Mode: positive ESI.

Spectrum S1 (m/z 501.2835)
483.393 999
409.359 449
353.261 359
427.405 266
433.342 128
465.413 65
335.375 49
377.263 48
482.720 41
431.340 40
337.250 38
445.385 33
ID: Tentative composition C29H41O7+. A better scan would help confirm this. Some main peaks are unassigned, so the spectrum may be mixed. It comes off at 7.3 min.

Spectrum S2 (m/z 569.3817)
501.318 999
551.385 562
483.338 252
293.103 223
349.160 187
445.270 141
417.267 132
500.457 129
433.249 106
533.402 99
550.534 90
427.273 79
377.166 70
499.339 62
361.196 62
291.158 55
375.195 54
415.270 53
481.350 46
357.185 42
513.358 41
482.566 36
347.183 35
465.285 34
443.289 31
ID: Tentative composition C35H53O6+. Some main peaks are unassigned, so the spectrum may be mixed. It comes off at 7.3 min.

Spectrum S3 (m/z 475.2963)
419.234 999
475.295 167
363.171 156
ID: [M+H]+ of C28H43O4P; best candidate, uncertain: bis(2,4-ditert-butylphenyl) hydrogen phosphate, CC(C)(C)c1ccc(OP(=O)(O)Oc2ccc(C(C)(C)C)cc2C(C)(C)C)c(C(C)(C)C)c1. Likely class: Organic phosphoric acids and derivatives. Confidence 0.69. It comes off at 7.3 min.
Peak assignments: m/z 475.295 C28H44O4P+ precursor | m/z 419.234 C24H36O4P+ loss of C4H8 | m/z 363.171 C20H28O4P+ loss of C8H16
Candidates for C28H43O4P [M+H]+, with the chance of each: bis(2,4-ditert-butylphenyl) hydrogen phosphate, CC(C)(C)c1ccc(OP(=O)(O)Oc2ccc(C(C)(C)C)cc2C(C)(C)C)c(C(C)(C)C)c1 (0.69) | something else (0.31)

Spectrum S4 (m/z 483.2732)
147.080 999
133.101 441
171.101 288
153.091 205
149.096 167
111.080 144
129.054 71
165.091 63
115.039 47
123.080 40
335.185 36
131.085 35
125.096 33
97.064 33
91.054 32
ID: Tentative composition C29H39O6+. Confidence 0.56. It comes off at 7.3 min.
Peak assignments: m/z 171.101 C9H15O3+ | m/z 165.091 C10H13O2+ | m/z 153.091 C9H13O2+ | m/z 149.096 C10H13O+ | m/z 147.080 C10H11O+ | m/z 133.101 C10H13+ | m/z 129.054 C6H9O3+ | m/z 115.039 C5H7O3+ | m/z 111.080 C7H11O+
Candidates for C29H38O6 [M+H]+, with the chance of each: C=CCC1OC(c2ccc(CCC)cc2)OC2C(C(O)CO)OC(c3ccc(CCC)cc3)OC12 (0.11) | something else (0.89)

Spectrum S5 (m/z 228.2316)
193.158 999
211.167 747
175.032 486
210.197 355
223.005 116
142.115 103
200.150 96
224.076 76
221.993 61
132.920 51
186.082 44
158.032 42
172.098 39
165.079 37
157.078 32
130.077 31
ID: Tentative composition C14H30NO+. A better scan would help confirm this. Some main peaks are unassigned, so the spectrum may be mixed. It comes off at 7.3 min.

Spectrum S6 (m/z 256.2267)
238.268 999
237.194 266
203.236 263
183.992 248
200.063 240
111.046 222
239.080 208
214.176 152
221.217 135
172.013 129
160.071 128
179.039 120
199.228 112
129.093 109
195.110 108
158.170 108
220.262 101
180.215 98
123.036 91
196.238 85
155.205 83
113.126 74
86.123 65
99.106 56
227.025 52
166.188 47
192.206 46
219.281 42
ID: Tentative composition C15H30NO2+. Some main peaks are unassigned, so the spectrum may be mixed. It comes off at 7.4 min.

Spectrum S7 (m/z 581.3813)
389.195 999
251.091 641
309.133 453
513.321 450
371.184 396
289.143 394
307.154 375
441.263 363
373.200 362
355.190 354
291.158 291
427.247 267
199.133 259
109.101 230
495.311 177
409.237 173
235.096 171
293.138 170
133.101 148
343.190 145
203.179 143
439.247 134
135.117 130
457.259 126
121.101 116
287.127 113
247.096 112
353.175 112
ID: Tentative composition C36H53O6+. Confidence 0.58. It comes off at 7.4 min.
Peak assignments: m/z 513.321 C31H45O6+ loss of C5H8 | m/z 495.311 C31H43O5+ loss of C5H10O | m/z 457.259 C27H37O6+ loss of C9H16 | m/z 441.263 C27H37O5+ loss of C9H16O | m/z 439.247 C27H35O5+ loss of C9H18O | m/z 427.247 C26H35O5+ loss of C10H18O | m/z 409.237 C26H33O4+ loss of C10H20O2 | m/z 389.195 C22H29O6+ loss of C14H24 | m/z 373.200 C22H29O5+ | m/z 371.184 C22H27O5+ | m/z 355.190 C22H27O4+ | m/z 353.175 C22H25O4+ | m/z 343.190 C21H27O4+ | m/z 309.133 C16H21O6+ | m/z 307.154 C17H23O5+ | m/z 293.138 C16H21O5+ | m/z 291.158 C17H23O4+ | m/z 289.143 C17H21O4+ | m/z 287.127 C17H19O4+ | m/z 251.091 C13H15O5+ | m/z 247.096 C14H15O4+ | m/z 235.096 C13H15O4+ | m/z 203.179 C15H23+ | m/z 199.133 C11H19O3+ | m/z 135.117 C10H15+ | m/z 133.101 C10H13+ | m/z 121.101 C9H13+ | m/z 109.101 C8H13+

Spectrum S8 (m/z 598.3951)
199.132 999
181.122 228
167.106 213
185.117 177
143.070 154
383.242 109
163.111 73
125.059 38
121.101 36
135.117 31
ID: Likely ADC toxin 1, CCC1CC2CCC(O2)C(C)C(=O)OC(CC)CC2CCC(O2)C(C)C(=O)OC(C)CC2CCC(O2)C(C)C(=O)O1 (C32H52O9, [M+NH4]+). Confidence 0.78. It comes off at 7.4 min.
Peak assignments: m/z 383.242 C21H35O6+ | m/z 199.132 C11H19O3+ | m/z 185.117 C10H17O3+ | m/z 181.122 C11H17O2+ | m/z 167.106 C10H15O2+ | m/z 163.111 C11H15O+ | m/z 143.070 C7H11O3+
Candidates for C32H52O9 [M+NH4]+, with the chance of each: ADC toxin 1, CCC1CC2CCC(O2)C(C)C(=O)OC(CC)CC2CCC(O2)C(C)C(=O)OC(C)CC2CCC(O2)C(C)C(=O)O1 (0.78) | something else (0.22)

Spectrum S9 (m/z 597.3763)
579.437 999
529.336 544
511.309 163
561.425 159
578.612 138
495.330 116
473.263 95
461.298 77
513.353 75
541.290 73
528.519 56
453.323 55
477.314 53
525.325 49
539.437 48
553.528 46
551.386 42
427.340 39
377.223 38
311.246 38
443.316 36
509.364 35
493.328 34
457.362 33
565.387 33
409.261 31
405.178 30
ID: Composition C36H53O7+; not identified further. A better scan would help confirm this. Some main peaks are unassigned, so the spectrum may be mixed. It comes off at 7.5 min.

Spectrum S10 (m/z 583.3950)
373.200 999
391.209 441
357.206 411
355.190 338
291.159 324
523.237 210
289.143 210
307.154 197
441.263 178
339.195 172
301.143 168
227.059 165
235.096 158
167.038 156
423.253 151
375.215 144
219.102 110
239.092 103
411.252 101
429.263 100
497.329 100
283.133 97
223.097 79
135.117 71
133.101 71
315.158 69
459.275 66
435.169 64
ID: Candidate ion formulas, none certain: C36H55O6+ (score 0.09, explains 86%). By mass alone: 135.117 C10H15+, 133.101 C10H13+. It comes off at 7.6 min.

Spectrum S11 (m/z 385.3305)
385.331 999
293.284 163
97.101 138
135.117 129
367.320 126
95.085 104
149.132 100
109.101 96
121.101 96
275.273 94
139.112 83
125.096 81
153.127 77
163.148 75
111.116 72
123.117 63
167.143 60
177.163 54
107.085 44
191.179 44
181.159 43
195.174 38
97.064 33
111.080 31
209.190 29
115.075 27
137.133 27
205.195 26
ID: Tentatively the lipid MG 20:1 (C23H44O4, [M+H]+). Confidence 0.59. It comes off at 7.6 min.
Peak assignments: m/z 385.331 C23H45O4+ precursor | m/z 367.320 C23H43O3+ loss of H2O | m/z 293.284 C20H37O+ loss of C3H8O3 | m/z 275.273 C20H35+ loss of C3H10O4 | m/z 209.190 C14H25O+ loss of C9H20O3 | m/z 205.195 C15H25+ loss of C8H20O4 | m/z 195.174 C13H23O+ loss of C10H22O3 | m/z 191.179 C14H23+ loss of C9H22O4 | m/z 181.159 C12H21O+ | m/z 177.163 C13H21+ | m/z 167.143 C11H19O+ | m/z 163.148 C12H19+ | m/z 153.127 C10H17O+ | m/z 149.132 C11H17+ | m/z 139.112 C9H15O+ | m/z 137.133 C10H17+ | m/z 135.117 C10H15+ | m/z 125.096 C8H13O+ | m/z 123.117 C9H15+ | m/z 121.101 C9H13+ | m/z 115.075 C6H11O2+ | m/z 111.116 C8H15+ | m/z 111.080 C7H11O+ | m/z 109.101 C8H13+ | m/z 107.085 C8H11+ | m/z 97.101 C7H13+ | m/z 97.064 C6H9O+ | m/z 95.085 C7H11+

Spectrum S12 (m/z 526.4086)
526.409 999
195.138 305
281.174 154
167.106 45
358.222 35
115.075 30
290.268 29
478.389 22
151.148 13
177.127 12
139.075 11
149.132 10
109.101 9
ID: Tentative composition C30H56NO6+. Confidence 0.66. It comes off at 7.7 min.
Peak assignments: m/z 526.409 C30H56NO6+ precursor | m/z 478.389 C29H52NO4+ loss of CH4O2 | m/z 358.222 C18H32NO6+ loss of C12H24 | m/z 290.268 C16H36NO3+ | m/z 281.174 C16H25O4+ | m/z 195.138 C12H19O2+ | m/z 167.106 C10H15O2+ | m/z 151.148 C11H19+ | m/z 115.075 C6H11O2+

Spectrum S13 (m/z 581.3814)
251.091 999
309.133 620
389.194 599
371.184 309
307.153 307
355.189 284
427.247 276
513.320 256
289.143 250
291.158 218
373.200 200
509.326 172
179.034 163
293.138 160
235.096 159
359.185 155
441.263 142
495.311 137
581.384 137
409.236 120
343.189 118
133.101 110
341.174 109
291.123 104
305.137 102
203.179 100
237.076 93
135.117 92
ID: Tentative composition C36H53O6+. Confidence 0.58. It comes off at 7.8 min.
Peak assignments: m/z 581.384 C36H53O6+ precursor | m/z 513.320 C31H45O6+ loss of C5H8 | m/z 509.326 C32H45O5+ loss of C4H8O | m/z 495.311 C31H43O5+ loss of C5H10O | m/z 441.263 C27H37O5+ loss of C9H16O | m/z 427.247 C26H35O5+ loss of C10H18O | m/z 409.236 C26H33O4+ loss of C10H20O2 | m/z 389.194 C22H29O6+ loss of C14H24 | m/z 373.200 C22H29O5+ | m/z 371.184 C22H27O5+ | m/z 359.185 C21H27O5+ | m/z 355.189 C22H27O4+ | m/z 343.189 C21H27O4+ | m/z 341.174 C21H25O4+ | m/z 309.133 C16H21O6+ | m/z 307.153 C17H23O5+ | m/z 305.137 C17H21O5+ | m/z 293.138 C16H21O5+ | m/z 291.158 C17H23O4+ | m/z 291.123 C16H19O5+ | m/z 289.143 C17H21O4+ | m/z 251.091 C13H15O5+ | m/z 237.076 C12H13O5+ | m/z 235.096 C13H15O4+ | m/z 203.179 C15H23+ | m/z 179.034 C9H7O4+ | m/z 135.117 C10H15+ | m/z 133.101 C10H13+

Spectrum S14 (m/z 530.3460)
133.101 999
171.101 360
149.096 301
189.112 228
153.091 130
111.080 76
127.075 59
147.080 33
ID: Likely formula C31H44O6 ([M+NH4]+, ion C31H48NO6+). Confidence 0.86. It comes off at 7.8 min.
Peak assignments: m/z 189.112 C9H17O4+ | m/z 171.101 C9H15O3+ | m/z 153.091 C9H13O2+ | m/z 149.096 C10H13O+ | m/z 133.101 C10H13+ | m/z 127.075 C7H11O2+ | m/z 111.080 C7H11O+

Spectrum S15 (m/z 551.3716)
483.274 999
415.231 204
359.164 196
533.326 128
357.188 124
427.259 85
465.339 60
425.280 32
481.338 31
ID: Tentative composition C35H51O5+. A better scan would help confirm this. Some main peaks are unassigned, so the spectrum may be mixed. It comes off at 7.8 min.

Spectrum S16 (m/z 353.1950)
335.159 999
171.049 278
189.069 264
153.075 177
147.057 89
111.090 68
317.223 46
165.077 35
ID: Composition C19H29O6+; not identified further. A better scan would help confirm this. Some main peaks are unassigned, so the spectrum may be mixed. It comes off at 7.8 min.

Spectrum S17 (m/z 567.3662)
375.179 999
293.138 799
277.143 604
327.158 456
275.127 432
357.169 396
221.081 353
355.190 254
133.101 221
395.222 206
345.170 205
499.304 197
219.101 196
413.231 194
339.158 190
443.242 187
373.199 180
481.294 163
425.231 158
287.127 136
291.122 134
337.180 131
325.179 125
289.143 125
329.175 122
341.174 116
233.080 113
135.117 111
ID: Likely formula C35H50O6 ([M+H]+, ion C35H51O6+). Confidence 0.88. It comes off at 7.9 min.
Peak assignments: m/z 499.304 C30H43O6+ loss of C5H8 | m/z 481.294 C30H41O5+ loss of C5H10O | m/z 443.242 C26H35O6+ loss of C9H16 | m/z 425.231 C26H33O5+ loss of C9H18O | m/z 413.231 C25H33O5+ loss of C10H18O | m/z 395.222 C25H31O4+ loss of C10H20O2 | m/z 375.179 C21H27O6+ loss of C14H24 | m/z 373.199 C22H29O5+ loss of C13H22O | m/z 357.169 C21H25O5+ | m/z 355.190 C22H27O4+ | m/z 345.170 C20H25O5+ | m/z 341.174 C21H25O4+ | m/z 339.158 C21H23O4+ | m/z 337.180 C22H25O3+ | m/z 329.175 C20H25O4+ | m/z 327.158 C20H23O4+ | m/z 325.179 C21H25O3+ | m/z 293.138 C16H21O5+ | m/z 291.122 C16H19O5+ | m/z 289.143 C17H21O4+ | m/z 287.127 C17H19O4+ | m/z 277.143 C16H21O4+ | m/z 275.127 C16H19O4+ | m/z 233.080 C13H13O4+ | m/z 221.081 C12H13O4+ | m/z 219.101 C13H15O3+ | m/z 135.117 C10H15+ | m/z 133.101 C10H13+

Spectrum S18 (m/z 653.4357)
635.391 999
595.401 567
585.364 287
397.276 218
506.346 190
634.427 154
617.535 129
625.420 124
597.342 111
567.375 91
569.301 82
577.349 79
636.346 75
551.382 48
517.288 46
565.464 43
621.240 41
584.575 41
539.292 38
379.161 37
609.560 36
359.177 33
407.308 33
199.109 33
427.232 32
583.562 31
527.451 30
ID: Tentative composition C35H61N2O9+. This ion alone may not settle the call. Some main peaks are unassigned, so the spectrum may be mixed. It comes off at 7.9 min.

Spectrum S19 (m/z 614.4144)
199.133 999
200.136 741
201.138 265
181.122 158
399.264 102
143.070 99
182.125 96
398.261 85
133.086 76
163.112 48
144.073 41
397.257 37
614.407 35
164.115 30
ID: Tentative composition C33H58NO9+. The selected precursor is its M+2 isotope peak. Confidence 0.61. It comes off at 7.9 min.

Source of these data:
Source given for the study: soil microbial community
Instrument: LTQ Orbitrap Velos Pro
This injection: treatment: rewetting with water to 19% gravimetric water; material: arid grassland soil; time: 180 min after wet-up; method: LC-MS/MS positive mode, reversed-phase lipidomics
Data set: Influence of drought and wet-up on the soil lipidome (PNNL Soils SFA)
